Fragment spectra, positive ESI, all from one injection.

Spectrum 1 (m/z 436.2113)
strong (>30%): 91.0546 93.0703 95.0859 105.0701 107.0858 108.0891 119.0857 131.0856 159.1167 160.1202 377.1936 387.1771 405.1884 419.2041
Fragments with one fitting formula: 159.1167 C12H15+, 131.0856 C10H11+, 119.0857 C9H11+, 107.0858 C8H11+, 105.0701 C8H9+, 95.0859 C7H11+, 93.0703 C7H9+, 91.0546 C7H7+. Commonly read as 91.0546 (benzyl or tropylium), though other structures fit. Elutes at 668 s.

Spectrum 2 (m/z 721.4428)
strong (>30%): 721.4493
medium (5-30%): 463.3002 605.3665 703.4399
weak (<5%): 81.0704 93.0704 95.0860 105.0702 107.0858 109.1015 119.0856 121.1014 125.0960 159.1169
Fragments with one fitting formula: 159.1169 C12H15+, 125.0960 C8H13O+, 121.1014 C9H13+, 119.0856 C9H11+, 109.1015 C8H13+, 107.0858 C8H11+, 105.0702 C8H9+, 95.0860 C7H11+, 93.0704 C7H9+, 81.0704 C6H9+. Elutes at 668 s.

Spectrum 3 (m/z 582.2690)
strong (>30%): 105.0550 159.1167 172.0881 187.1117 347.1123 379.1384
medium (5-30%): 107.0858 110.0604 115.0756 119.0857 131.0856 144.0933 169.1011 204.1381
Tentative formulas, best first: C32H40NO9+ (score 0.65, explains 100%). If C32H40NO9+: assigned ions: 379.1384 C19H23O8+, 347.1123 C18H19O7+, 204.1381 C13H18NO+, 187.1117 C13H15O+, 169.1011 C13H13+, 159.1167 C12H15+, 131.0856 C10H11+, 119.0857 C9H11+, 115.0756 C6H11O2+, 110.0604 C6H8NO+, 107.0858 C8H11+, 105.0550 C4H9O3+. Elutes at 669 s.

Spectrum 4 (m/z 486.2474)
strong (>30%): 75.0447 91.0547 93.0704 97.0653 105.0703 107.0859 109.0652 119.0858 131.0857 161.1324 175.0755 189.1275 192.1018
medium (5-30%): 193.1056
Tentative composition C27H36NO7+. A better scan would help confirm this. Elutes at 669 s.
Peaks: 75.0447: C3H7O2+; 91.0547: C7H7+; 93.0704: C7H9+; 97.0653: C6H9O+; 105.0703: C8H9+; 107.0859: C8H11+; 109.0652: C7H9O+; 119.0858: C9H11+; 131.0857: C10H11+; 161.1324: C12H17+; 175.0755: C11H11O2+; 189.1275: C13H17O+; 192.1018: C11H14NO2+

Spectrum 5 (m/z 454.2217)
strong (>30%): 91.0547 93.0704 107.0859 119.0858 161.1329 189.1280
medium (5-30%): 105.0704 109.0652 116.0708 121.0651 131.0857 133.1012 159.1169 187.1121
Tentative formulas, best first: C26H32NO6+ (score 0.70, explains 92%). The first would be C26H31NO6 as [M+H]+. If C26H32NO6+: main product ions: 189.1280 C13H17O+, 187.1121 C13H15O+, 161.1329 C12H17+, 159.1169 C12H15+, 133.1012 C10H13+, 131.0857 C10H11+, 121.0651 C8H9O+, 119.0858 C9H11+, 116.0708 C5H10NO2+, 109.0652 C7H9O+, 107.0859 C8H11+, 105.0704 C8H9+, 93.0704 C7H9+, 91.0547 C7H7+. Elutes at 671 s.

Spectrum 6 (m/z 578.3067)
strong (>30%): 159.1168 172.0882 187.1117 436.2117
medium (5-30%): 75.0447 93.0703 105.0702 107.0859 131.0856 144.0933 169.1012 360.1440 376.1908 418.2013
Tentative composition C29H44N3O9+. Elutes at 672 s.
Candidates for C29H40N2O9 [M+NH4]+, with the chance of each: 22% Herbimycin C, COC1C=CC=C(C)C(=O)NC2=CC(=O)C=C(C2=O)C(OC)C(C)CC(OC)C(O)C(C)C=C(C)C1OC(N)=O; 19% Geldanamycin, COc1c(O)cc2c(O)c1C=C(C)CC(OC)C(O)C(C)C=C(C)C(OC(N)=O)C(OC)C=CC=C(C)C(=O)N2; 5% COC1C=CC=C(C)C(=O)NC2=CC(=O)C=C(C2=O)C(O)C(C)CC(OC)C(OC)C(C)C=C(C)C1OC(N)=O; 54% something else
Peaks: 75.0447: C3H7O2+; 93.0703: C7H9+; 105.0702: C8H9+; 107.0859: C8H11+; 131.0856: C10H11+; 144.0933: C11H12+•; 159.1168: C12H15+; 169.1012: C13H13+; 172.0882: C12H12O+•; 187.1117: C13H15O+; 360.1440: C19H22NO6+; 418.2013: C26H28NO4+; 436.2117: C26H30NO5+

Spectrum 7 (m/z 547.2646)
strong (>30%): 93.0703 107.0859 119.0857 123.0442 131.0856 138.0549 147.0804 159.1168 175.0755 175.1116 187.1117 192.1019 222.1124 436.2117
Tentative composition C28H39N2O9+. This ion alone may not settle the call. Elutes at 673 s.
Peaks: 93.0703: C7H9+; 107.0859: C8H11+; 119.0857: C9H11+; 123.0442: C7H7O2+; 131.0856: C10H11+; 138.0549: C7H8NO2+; 147.0804: C10H11O+; 159.1168: C12H15+; 175.0755: C11H11O2+; 175.1116: C12H15O+; 187.1117: C13H15O+; 192.1019: C11H14NO2+; 222.1124: C12H16NO3+; 436.2117: C26H30NO5+

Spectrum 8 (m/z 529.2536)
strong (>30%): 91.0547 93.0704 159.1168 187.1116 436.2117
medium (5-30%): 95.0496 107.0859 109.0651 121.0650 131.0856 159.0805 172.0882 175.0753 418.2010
Tentative composition C28H37N2O8+. Elutes at 674 s.
Peaks: 91.0547: C7H7+; 93.0704: C7H9+; 95.0496: C6H7O+; 107.0859: C8H11+; 109.0651: C7H9O+; 121.0650: C8H9O+; 131.0856: C10H11+; 159.0805: C11H11O+; 159.1168: C12H15+; 172.0882: C12H12O+•; 175.0753: C11H11O2+; 187.1116: C13H15O+; 418.2010: C26H28NO4+; 436.2117: C26H30NO5+ (loss of C2H7NO3)

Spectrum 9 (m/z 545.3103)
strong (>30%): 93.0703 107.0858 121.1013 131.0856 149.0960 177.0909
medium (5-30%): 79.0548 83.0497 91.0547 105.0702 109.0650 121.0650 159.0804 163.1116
Tentative composition C31H45O8+. Elutes at 676 s.
Peaks: 79.0548: C6H7+; 83.0497: C5H7O+; 91.0547: C7H7+; 93.0703: C7H9+; 105.0702: C8H9+; 107.0858: C8H11+; 109.0650: C7H9O+; 121.0650: C8H9O+; 121.1013: C9H13+; 131.0856: C10H11+; 149.0960: C10H13O+; 159.0804: C11H11O+; 163.1116: C11H15O+; 177.0909: C11H13O2+

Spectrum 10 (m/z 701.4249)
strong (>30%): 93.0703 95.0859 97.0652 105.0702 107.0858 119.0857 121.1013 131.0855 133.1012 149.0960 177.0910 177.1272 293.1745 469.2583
Ion C40H61O10+, likely [M+H]+ of C40H60O10; structure open. Elutes at 676 s.
Candidates for C40H60O10 [M+H]+, with the chance of each: 26% Efomycin K, CC(O)C(C)C=CC(=O)C(C)C(O)C(C)C1OC(=O)C=CC=CC(C)C(C(C)C(O)C(C)C(=O)C=CC(C)C(C)O)OC(=O)C=CC=CC1C; 3% C=C(CCCC)C(O)C(C)=CC=CC1OC(=O)CC2OC(CC2C)C(O)C(O)C(=C)C=C(C)C(C)C(O)CC(=O)C(C)CC(=O)C2CCC1O2 (in silico); 71% something else
Peaks: 93.0703: C7H9+; 95.0859: C7H11+; 97.0652: C6H9O+; 105.0702: C8H9+; 107.0858: C8H11+; 119.0857: C9H11+; 121.1013: C9H13+; 131.0855: C10H11+; 133.1012: C10H13+; 149.0960: C10H13O+; 177.0910: C11H13O2+; 177.1272: C12H17O+; 293.1745: C17H25O4+; 469.2583: C28H37O6+

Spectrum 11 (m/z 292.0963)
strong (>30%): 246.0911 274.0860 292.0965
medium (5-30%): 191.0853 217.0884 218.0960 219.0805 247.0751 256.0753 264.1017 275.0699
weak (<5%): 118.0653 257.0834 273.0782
Ion C18H14NO3+, likely [M+H]+ of C18H13NO3; structure open. Elutes at 677 s.
Peaks: 191.0853: C15H11+; 218.0960: C16H12N+ (loss of C2H2O3); 219.0805: C16H11O+ (loss of C2H3NO2); 246.0911: C17H12NO+ (loss of CH2O2); 247.0751: C17H11O2+ (loss of CH3NO); 256.0753: C18H10NO+ (loss of 2 H2O); 264.1017: C17H14NO2+ (loss of CO); 274.0860: C18H12NO2+ (loss of H2O); 275.0699: C18H11O3+ (loss of NH3); 292.0965: C18H14NO3+ precursor

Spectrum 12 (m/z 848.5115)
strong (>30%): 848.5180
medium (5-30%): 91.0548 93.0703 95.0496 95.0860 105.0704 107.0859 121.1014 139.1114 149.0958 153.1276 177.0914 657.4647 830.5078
Fragments with one fitting formula: 153.1276 C10H17O+, 149.0958 C10H13O+, 121.1014 C9H13+, 107.0859 C8H11+, 105.0704 C8H9+, 95.0860 C7H11+, 95.0496 C6H7O+, 93.0703 C7H9+, 91.0548 C7H7+. Commonly read as 91.0548 (benzyl or tropylium), though other structures fit. Elutes at 681 s.

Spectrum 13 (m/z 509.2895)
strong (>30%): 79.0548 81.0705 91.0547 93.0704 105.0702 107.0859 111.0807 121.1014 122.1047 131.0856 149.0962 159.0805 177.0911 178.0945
Fragments with one fitting formula: 149.0962 C10H13O+, 131.0856 C10H11+, 121.1014 C9H13+, 111.0807 C7H11O+, 107.0859 C8H11+, 105.0702 C8H9+, 93.0704 C7H9+, 91.0547 C7H7+, 81.0705 C6H9+, 79.0548 C6H7+. Commonly read as 91.0547 (benzyl or tropylium), though other structures fit. Elutes at 682 s.

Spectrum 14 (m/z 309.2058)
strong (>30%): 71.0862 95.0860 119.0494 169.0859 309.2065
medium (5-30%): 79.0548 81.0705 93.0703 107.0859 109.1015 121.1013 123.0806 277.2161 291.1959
Ion formula C18H29O4+; adduct and structure open. A better scan would help confirm this. Elutes at 684 s.
Peaks: 71.0862: C5H11+; 79.0548: C6H7+; 81.0705: C6H9+; 93.0703: C7H9+; 95.0860: C7H11+; 107.0859: C8H11+; 109.1015: C8H13+; 119.0494: C8H7O+; 121.1013: C9H13+; 123.0806: C8H11O+; 169.0859: C9H13O3+; 291.1959: C18H27O3+ (loss of H2O); 309.2065: C18H29O4+ precursor

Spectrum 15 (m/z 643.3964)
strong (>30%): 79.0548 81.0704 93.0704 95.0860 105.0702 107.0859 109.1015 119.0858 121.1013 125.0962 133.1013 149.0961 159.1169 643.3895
Fragments with one fitting formula: 159.1169 C12H15+, 149.0961 C10H13O+, 133.1013 C10H13+, 125.0962 C8H13O+, 121.1013 C9H13+, 119.0858 C9H11+, 109.1015 C8H13+, 107.0859 C8H11+, 105.0702 C8H9+, 95.0860 C7H11+, 93.0704 C7H9+, 81.0704 C6H9+, 79.0548 C6H7+. Tentative formulas, best first: C34H60O9P+ (score 0.49, explains 100%). Elutes at 685 s.

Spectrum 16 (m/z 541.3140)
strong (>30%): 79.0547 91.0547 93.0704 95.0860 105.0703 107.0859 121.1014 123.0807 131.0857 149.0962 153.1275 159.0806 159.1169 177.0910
Tentative composition C32H45O7+. Elutes at 686 s.
Peaks: 79.0547: C6H7+; 91.0547: C7H7+; 93.0704: C7H9+; 95.0860: C7H11+; 105.0703: C8H9+; 107.0859: C8H11+; 121.1014: C9H13+; 123.0807: C8H11O+; 131.0857: C10H11+; 149.0962: C10H13O+; 153.1275: C10H17O+; 159.0806: C11H11O+; 159.1169: C12H15+; 177.0910: C11H13O2+

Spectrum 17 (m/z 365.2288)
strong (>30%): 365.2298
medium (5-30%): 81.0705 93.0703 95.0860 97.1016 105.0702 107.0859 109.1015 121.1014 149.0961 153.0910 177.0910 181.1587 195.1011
Fragments with one fitting formula: 149.0961 C10H13O+, 121.1014 C9H13+, 109.1015 C8H13+, 107.0859 C8H11+, 105.0702 C8H9+, 97.1016 C7H13+, 95.0860 C7H11+, 93.0703 C7H9+, 81.0705 C6H9+. Tentative formulas, best first: C16H33N2O7+ (score 0.21, explains 100%). Elutes at 687 s.

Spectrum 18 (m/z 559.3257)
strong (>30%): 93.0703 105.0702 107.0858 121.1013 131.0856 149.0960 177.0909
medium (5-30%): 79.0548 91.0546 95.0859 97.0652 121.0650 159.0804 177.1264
Tentative composition C32H47O8+. This ion alone may not settle the call. Elutes at 687 s.
Peaks: 79.0548: C6H7+; 91.0546: C7H7+; 93.0703: C7H9+; 95.0859: C7H11+; 97.0652: C6H9O+; 105.0702: C8H9+; 107.0858: C8H11+; 121.0650: C8H9O+; 121.1013: C9H13+; 131.0856: C10H11+; 149.0960: C10H13O+; 159.0804: C11H11O+; 177.0909: C11H13O2+

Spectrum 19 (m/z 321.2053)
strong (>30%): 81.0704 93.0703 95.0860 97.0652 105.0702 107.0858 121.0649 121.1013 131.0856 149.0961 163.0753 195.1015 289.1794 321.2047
A weak lead: FA 18:5;O2 methyl ester, C19H28O4, [M+H]+. Elutes at 688 s.
Peaks: 81.0704: C6H9+; 93.0703: C7H9+; 95.0860: C7H11+; 97.0652: C6H9O+; 105.0702: C8H9+; 107.0858: C8H11+; 121.0649: C8H9O+; 121.1013: C9H13+; 131.0856: C10H11+; 149.0961: C10H13O+; 163.0753: C10H11O2+; 195.1015: C11H15O3+; 289.1794: C18H25O3+ (loss of CH4O); 321.2047: C19H29O4+ precursor

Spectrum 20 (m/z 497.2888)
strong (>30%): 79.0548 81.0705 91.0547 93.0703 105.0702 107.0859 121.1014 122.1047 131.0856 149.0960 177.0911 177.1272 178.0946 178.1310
Fragments with one fitting formula: 149.0960 C10H13O+, 131.0856 C10H11+, 121.1014 C9H13+, 107.0859 C8H11+, 105.0702 C8H9+, 93.0703 C7H9+, 91.0547 C7H7+, 81.0705 C6H9+, 79.0548 C6H7+. Commonly read as 91.0547 (benzyl or tropylium), though other structures fit. Elutes at 689 s.

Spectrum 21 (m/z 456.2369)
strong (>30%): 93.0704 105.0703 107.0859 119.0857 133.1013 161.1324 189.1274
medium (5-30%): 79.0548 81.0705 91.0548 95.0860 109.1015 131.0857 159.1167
Tentative formulas, best first: C26H34NO6+ (score 0.74, explains 100%); C19H39NO9P+ (score 0.19, explains 100%). If C26H34NO6+: peaks explained: 189.1274 C13H17O+, 161.1324 C12H17+, 159.1167 C12H15+, 133.1013 C10H13+, 131.0857 C10H11+, 119.0857 C9H11+, 109.1015 C8H13+, 107.0859 C8H11+, 105.0703 C8H9+, 95.0860 C7H11+, 93.0704 C7H9+, 91.0548 C7H7+, 81.0705 C6H9+, 79.0548 C6H7+. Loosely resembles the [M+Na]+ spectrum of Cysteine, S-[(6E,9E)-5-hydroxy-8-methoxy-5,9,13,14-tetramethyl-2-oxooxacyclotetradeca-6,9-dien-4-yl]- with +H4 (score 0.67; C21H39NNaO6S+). Elutes at 689 s.

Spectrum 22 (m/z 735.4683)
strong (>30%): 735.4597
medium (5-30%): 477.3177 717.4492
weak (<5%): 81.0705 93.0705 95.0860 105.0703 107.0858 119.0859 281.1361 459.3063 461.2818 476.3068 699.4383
Fragments with one fitting formula: 119.0859 C9H11+, 107.0858 C8H11+, 105.0703 C8H9+, 95.0860 C7H11+, 81.0705 C6H9+. Elutes at 692 s.

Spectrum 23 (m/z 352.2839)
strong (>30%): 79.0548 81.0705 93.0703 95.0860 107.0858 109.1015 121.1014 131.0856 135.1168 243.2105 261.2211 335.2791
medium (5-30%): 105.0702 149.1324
Ion formula C21H38NO3+; adduct and structure open. Elutes at 697 s.
Peaks: 79.0548: C6H7+; 81.0705: C6H9+; 93.0703: C7H9+; 95.0860: C7H11+; 105.0702: C8H9+; 107.0858: C8H11+; 109.1015: C8H13+; 121.1014: C9H13+; 131.0856: C10H11+; 135.1168: C10H15+; 149.1324: C11H17+; 243.2105: C18H27+; 261.2211: C18H29O+ (loss of C3H9NO2)

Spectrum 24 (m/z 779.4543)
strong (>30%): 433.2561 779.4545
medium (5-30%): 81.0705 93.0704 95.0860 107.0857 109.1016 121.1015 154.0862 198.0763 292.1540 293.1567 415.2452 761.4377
Fragments with one fitting formula: 154.0862 C8H12NO2+, 121.1015 C9H13+, 109.1016 C8H13+, 107.0857 C8H11+, 95.0860 C7H11+, 93.0704 C7H9+, 81.0705 C6H9+. Elutes at 698 s.

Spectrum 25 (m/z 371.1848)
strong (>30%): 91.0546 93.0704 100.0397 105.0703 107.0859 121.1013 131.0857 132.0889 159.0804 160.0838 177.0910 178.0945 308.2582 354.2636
Fragments with one fitting formula: 131.0857 C10H11+, 121.1013 C9H13+, 107.0859 C8H11+, 105.0703 C8H9+, 100.0397 C4H6NO2+, 93.0704 C7H9+, 91.0546 C7H7+. Commonly read as 91.0546 (benzyl or tropylium), though other structures fit. Elutes at 699 s.

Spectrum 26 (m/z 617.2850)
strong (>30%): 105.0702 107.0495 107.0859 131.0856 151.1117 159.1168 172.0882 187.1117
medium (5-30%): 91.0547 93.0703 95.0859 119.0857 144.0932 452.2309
Fragments with one fitting formula: 159.1168 C12H15+, 151.1117 C10H15O+, 131.0856 C10H11+, 119.0857 C9H11+, 107.0859 C8H11+, 107.0495 C7H7O+, 105.0702 C8H9+, 95.0859 C7H11+, 93.0703 C7H9+, 91.0547 C7H7+. Commonly read as 91.0547 (benzyl or tropylium), though other structures fit. Tentative formulas, best first: C35H41N2O8+ (score 0.21, explains 100%). Elutes at 702 s.

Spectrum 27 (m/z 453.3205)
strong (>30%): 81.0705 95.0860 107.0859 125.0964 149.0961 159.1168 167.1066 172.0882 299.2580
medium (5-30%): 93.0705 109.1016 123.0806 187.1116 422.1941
Ion C26H45O6+, likely [M+H]+ of C26H44O6; structure open. Elutes at 704 s.
Peaks: 81.0705: C6H9+; 93.0705: C7H9+; 95.0860: C7H11+; 107.0859: C8H11+; 109.1016: C8H13+; 123.0806: C8H11O+; 125.0964: C8H13O+; 149.0961: C10H13O+; 159.1168: C12H15+; 167.1066: C10H15O2+; 172.0882: C12H12O+•; 187.1116: C13H15O+; 299.2580: C18H35O3+

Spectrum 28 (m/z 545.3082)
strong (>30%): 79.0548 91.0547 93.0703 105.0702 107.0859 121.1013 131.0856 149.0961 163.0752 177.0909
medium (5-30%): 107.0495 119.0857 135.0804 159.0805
Tentative composition C31H45O8+. Elutes at 705 s.
Peaks: 79.0548: C6H7+; 91.0547: C7H7+; 93.0703: C7H9+; 105.0702: C8H9+; 107.0495: C7H7O+; 107.0859: C8H11+; 119.0857: C9H11+; 121.1013: C9H13+; 131.0856: C10H11+; 135.0804: C9H11O+; 149.0961: C10H13O+; 159.0805: C11H11O+; 163.0752: C10H11O2+; 177.0909: C11H13O2+

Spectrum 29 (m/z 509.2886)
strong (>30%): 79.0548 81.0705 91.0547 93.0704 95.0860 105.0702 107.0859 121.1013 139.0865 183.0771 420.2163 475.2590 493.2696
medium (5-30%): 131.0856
Fragments with one fitting formula: 139.0865 C7H11N2O+, 131.0856 C10H11+, 121.1013 C9H13+, 107.0859 C8H11+, 105.0702 C8H9+, 95.0860 C7H11+, 93.0704 C7H9+, 91.0547 C7H7+, 81.0705 C6H9+, 79.0548 C6H7+. Commonly read as 91.0547 (benzyl or tropylium), though other structures fit. Elutes at 708 s.

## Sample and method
Study organism: Streptomyces
Acquired on: Q Exactive
Study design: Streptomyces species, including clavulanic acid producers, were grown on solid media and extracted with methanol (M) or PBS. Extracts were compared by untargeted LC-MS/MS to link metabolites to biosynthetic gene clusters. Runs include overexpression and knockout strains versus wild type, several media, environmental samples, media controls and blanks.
Extract: methanol
Medium: MYM
Genotype: wild type
Title: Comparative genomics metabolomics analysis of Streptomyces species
